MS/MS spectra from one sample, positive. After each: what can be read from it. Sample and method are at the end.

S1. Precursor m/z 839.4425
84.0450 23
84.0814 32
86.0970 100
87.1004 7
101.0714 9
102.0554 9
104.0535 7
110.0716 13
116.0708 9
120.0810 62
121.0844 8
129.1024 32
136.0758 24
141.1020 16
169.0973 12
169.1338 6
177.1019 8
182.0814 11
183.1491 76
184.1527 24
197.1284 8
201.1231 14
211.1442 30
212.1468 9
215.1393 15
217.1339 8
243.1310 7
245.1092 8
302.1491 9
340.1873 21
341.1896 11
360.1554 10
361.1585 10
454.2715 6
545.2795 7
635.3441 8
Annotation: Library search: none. Formula: undetermined. Low-mass fragments fit 169.0973 C8H13N2O2+, 141.1020 C7H13N2O+, 136.0758 C8H10NO+, 116.0708 C5H10NO2+, 110.0716 C5H8N3+, 86.0970 C5H12N+, 84.0814 C5H10N+, 84.0450 C4H6NO+. Retention time: 6.0 min.

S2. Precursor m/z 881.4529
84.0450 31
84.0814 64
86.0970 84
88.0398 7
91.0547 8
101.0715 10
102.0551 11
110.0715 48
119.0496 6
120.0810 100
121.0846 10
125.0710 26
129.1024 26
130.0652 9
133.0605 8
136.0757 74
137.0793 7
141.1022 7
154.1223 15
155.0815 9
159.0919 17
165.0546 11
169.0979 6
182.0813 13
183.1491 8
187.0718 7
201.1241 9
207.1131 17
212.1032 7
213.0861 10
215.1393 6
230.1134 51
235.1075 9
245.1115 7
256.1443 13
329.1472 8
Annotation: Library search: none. Formula: undetermined. Low-mass fragments fit 159.0919 C10H11N2+, 136.0757 C8H10NO+, 125.0710 C6H9N2O+, 110.0715 C5H8N3+, 102.0551 C4H8NO2+, 86.0970 C5H12N+, 84.0814 C5H10N+, 84.0450 C4H6NO+. Retention time: 6.0 min.

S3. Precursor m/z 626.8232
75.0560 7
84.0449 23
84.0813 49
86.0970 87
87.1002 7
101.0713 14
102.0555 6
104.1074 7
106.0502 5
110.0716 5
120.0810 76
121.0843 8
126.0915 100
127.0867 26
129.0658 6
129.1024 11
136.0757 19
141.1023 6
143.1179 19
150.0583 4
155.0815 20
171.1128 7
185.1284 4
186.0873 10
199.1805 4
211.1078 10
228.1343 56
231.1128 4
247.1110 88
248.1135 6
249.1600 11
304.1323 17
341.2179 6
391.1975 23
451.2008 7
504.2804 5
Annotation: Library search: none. Formula: undetermined. Low-mass fragments fit 155.0815 C7H11N2O2+, 143.1179 C7H15N2O+, 136.0757 C8H10NO+, 127.0867 C6H11N2O+, 126.0915 C7H12NO+, 86.0970 C5H12N+, 84.0813 C5H10N+, 84.0449 C4H6NO+. Retention time: 6.1 min.

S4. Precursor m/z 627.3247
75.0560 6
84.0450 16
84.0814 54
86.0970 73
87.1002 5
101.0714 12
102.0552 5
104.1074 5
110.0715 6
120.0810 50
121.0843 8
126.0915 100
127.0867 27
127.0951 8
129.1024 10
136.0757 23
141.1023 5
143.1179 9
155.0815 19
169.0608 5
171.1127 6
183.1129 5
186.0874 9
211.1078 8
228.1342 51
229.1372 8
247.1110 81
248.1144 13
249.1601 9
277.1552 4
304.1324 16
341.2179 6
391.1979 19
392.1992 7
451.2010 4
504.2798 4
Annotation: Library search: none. Formula: undetermined. Low-mass fragments fit 155.0815 C7H11N2O2+, 136.0757 C8H10NO+, 127.0867 C6H11N2O+, 126.0915 C7H12NO+, 101.0714 C4H9N2O+, 86.0970 C5H12N+, 84.0814 C5H10N+, 84.0450 C4H6NO+. Retention time: 6.1 min.

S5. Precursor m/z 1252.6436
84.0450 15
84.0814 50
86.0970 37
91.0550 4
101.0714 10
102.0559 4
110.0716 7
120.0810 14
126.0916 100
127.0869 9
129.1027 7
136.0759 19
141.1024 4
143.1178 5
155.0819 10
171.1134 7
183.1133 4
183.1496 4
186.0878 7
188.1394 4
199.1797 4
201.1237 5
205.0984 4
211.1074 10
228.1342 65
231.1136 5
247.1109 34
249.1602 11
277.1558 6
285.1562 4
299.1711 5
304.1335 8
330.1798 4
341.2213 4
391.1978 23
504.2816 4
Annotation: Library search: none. Formula: undetermined. Low-mass fragments fit 155.0819 C7H11N2O2+, 136.0759 C8H10NO+, 127.0869 C6H11N2O+, 126.0916 C7H12NO+, 101.0714 C4H9N2O+, 86.0970 C5H12N+, 84.0814 C5H10N+, 84.0450 C4H6NO+. Retention time: 6.1 min.

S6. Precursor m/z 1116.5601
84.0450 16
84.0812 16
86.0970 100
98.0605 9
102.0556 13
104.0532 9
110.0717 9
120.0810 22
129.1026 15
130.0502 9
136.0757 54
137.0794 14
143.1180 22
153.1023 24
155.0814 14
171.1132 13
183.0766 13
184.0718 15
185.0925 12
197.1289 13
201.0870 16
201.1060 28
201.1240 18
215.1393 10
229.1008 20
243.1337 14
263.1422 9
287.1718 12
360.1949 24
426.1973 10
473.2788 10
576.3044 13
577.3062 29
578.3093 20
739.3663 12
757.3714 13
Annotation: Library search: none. Formula: undetermined. Low-mass fragments fit 155.0814 C7H11N2O2+, 153.1023 C8H13N2O+, 143.1180 C7H15N2O+, 136.0757 C8H10NO+, 102.0556 C4H8NO2+, 86.0970 C5H12N+, 84.0812 C5H10N+, 84.0450 C4H6NO+. Retention time: 6.1 min.

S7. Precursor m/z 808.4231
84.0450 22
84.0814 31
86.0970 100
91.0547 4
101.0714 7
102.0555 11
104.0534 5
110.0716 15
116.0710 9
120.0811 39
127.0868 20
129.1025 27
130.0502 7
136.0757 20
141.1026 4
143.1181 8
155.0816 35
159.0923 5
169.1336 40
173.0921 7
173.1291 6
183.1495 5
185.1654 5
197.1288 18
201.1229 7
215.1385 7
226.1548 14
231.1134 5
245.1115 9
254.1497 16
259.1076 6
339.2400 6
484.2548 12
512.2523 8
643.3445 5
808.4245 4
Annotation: Assigned ions: 169.1336 C9H17N2O+, 155.0816 C7H11N2O2+, 136.0757 C8H10NO+, 86.0970 C5H12N+, 84.0814 C5H10N+, 84.0450 C4H6NO+. Tentative composition C41H58N7O10+. Retention time: 6.3 min.

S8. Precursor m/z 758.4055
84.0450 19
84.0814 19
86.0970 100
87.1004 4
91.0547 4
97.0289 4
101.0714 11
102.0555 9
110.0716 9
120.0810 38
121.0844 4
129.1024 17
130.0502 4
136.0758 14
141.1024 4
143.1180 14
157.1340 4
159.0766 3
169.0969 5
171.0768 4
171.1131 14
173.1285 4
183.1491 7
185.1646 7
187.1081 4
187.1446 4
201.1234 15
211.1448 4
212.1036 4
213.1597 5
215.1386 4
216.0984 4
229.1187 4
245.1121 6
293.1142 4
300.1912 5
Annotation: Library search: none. Formula: undetermined. Low-mass fragments fit 171.1131 C8H15N2O2+, 143.1180 C7H15N2O+, 136.0758 C8H10NO+, 102.0555 C4H8NO2+, 101.0714 C4H9N2O+, 86.0970 C5H12N+, 84.0814 C5H10N+, 84.0450 C4H6NO+. Retention time: 6.3 min.

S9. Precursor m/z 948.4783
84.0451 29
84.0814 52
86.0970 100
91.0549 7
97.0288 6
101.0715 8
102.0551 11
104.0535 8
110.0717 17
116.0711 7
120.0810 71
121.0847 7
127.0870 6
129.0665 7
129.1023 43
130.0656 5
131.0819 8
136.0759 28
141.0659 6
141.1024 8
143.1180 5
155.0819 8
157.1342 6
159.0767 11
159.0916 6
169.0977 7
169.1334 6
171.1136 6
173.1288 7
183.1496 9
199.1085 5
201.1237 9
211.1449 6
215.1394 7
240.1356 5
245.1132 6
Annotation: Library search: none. Formula: undetermined. Low-mass fragments fit 159.0767 C6H11N2O3+, 136.0759 C8H10NO+, 110.0717 C5H8N3+, 102.0551 C4H8NO2+, 101.0715 C4H9N2O+, 86.0970 C5H12N+, 84.0814 C5H10N+, 84.0451 C4H6NO+. Retention time: 6.3 min.

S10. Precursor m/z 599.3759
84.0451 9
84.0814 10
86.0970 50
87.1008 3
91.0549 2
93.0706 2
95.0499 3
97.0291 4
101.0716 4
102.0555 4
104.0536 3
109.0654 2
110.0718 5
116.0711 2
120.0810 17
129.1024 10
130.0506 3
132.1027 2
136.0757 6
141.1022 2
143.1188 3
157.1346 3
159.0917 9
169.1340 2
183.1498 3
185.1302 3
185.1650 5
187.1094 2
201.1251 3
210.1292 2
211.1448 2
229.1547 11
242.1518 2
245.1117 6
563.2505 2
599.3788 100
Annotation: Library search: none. Ranked ion formulas (unconfirmed): C28H51N6O8+ (score 0.21, explains 80%). Low-mass fragments fit 159.0917 C10H11N2+, 136.0757 C8H10NO+, 102.0555 C4H8NO2+, 101.0716 C4H9N2O+, 97.0291 C5H5O2+, 86.0970 C5H12N+, 84.0814 C5H10N+, 84.0451 C4H6NO+. Retention time: 6.4 min.

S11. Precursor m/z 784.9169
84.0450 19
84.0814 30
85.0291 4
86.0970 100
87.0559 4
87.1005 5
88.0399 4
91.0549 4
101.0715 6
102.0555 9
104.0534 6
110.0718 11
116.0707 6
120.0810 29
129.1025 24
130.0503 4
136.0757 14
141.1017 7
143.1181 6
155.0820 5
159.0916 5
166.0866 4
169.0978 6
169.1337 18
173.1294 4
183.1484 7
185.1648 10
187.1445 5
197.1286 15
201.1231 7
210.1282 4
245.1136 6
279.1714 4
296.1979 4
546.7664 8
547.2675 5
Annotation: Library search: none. Formula: undetermined. Low-mass fragments fit 169.1337 C9H17N2O+, 136.0757 C8H10NO+, 116.0707 C5H10NO2+, 110.0718 C5H8N3+, 102.0555 C4H8NO2+, 86.0970 C5H12N+, 84.0814 C5H10N+, 84.0450 C4H6NO+. Retention time: 6.4 min.

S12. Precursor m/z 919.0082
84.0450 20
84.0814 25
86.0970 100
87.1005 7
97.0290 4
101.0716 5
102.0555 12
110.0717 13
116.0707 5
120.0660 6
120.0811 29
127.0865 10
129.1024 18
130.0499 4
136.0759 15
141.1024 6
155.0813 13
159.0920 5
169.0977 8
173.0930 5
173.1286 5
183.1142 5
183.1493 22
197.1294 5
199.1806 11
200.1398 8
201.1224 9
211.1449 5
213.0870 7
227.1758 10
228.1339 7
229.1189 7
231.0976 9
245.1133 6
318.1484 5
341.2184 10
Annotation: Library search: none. Formula: undetermined. Low-mass fragments fit 169.0977 C8H13N2O2+, 136.0759 C8H10NO+, 127.0865 C6H11N2O+, 110.0717 C5H8N3+, 102.0555 C4H8NO2+, 86.0970 C5H12N+, 84.0814 C5H10N+, 84.0450 C4H6NO+. Retention time: 6.4 min.

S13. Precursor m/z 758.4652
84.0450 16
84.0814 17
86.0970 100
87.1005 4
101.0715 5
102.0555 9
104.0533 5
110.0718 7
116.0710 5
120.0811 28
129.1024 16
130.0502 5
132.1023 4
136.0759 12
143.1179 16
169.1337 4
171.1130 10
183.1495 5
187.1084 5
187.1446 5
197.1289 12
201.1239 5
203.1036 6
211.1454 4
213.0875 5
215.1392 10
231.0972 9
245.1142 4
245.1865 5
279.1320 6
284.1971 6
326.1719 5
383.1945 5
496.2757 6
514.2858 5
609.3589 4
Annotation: Tentative composition C35H64N7O11+. Retention time: 6.5 min.

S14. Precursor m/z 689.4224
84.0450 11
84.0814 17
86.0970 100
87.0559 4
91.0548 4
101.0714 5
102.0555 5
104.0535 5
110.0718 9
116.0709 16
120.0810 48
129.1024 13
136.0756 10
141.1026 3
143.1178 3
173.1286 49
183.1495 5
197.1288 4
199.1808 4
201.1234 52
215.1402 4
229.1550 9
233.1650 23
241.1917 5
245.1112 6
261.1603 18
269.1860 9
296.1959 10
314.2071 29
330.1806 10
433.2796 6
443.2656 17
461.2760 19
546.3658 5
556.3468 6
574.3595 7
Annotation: C35H57N6O8+; most likely C35H56N6O8 as [M+H]+. No structure assigned. Retention time: 6.6 min.

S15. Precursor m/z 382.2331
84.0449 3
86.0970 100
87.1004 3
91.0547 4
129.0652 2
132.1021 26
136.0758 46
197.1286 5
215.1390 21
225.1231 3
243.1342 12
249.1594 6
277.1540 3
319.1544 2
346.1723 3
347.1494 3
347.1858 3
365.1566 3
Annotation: Fragments: 136.0758 C8H10NO+, 86.0970 C5H12N+. Tentative composition C19H32N3O5+. Retention time: 6.7 min.

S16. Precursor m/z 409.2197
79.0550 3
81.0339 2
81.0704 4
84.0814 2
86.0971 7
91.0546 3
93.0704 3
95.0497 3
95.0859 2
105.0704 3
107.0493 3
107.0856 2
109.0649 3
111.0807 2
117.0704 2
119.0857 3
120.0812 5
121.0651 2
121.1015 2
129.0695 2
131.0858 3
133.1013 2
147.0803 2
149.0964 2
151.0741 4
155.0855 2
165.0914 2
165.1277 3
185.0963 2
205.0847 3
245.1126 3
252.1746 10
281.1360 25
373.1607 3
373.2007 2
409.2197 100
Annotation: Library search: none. Formula: undetermined. Low-mass fragments fit 165.1277 C11H17O+, 131.0858 C10H11+, 109.0649 C7H9O+, 105.0704 C8H9+, 93.0704 C7H9+, 91.0546 C7H7+, 86.0971 C5H12N+, 81.0704 C6H9+. Retention time: 6.7 min.

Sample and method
Study organism: Lingulodinium
Instrument: Q Exactive
Study design: Environmental metabolomics of seawater dissolved organic matter and sea spray aerosol collected during a spring dinoflagellate red tide at a coastal pier. Samples were taken on successive days to follow changes over the bloom.
This injection: method: positive mode; material: seawater dissolved organic matter (PPL extracted); setting: coastal pier, red tide bloom
Title: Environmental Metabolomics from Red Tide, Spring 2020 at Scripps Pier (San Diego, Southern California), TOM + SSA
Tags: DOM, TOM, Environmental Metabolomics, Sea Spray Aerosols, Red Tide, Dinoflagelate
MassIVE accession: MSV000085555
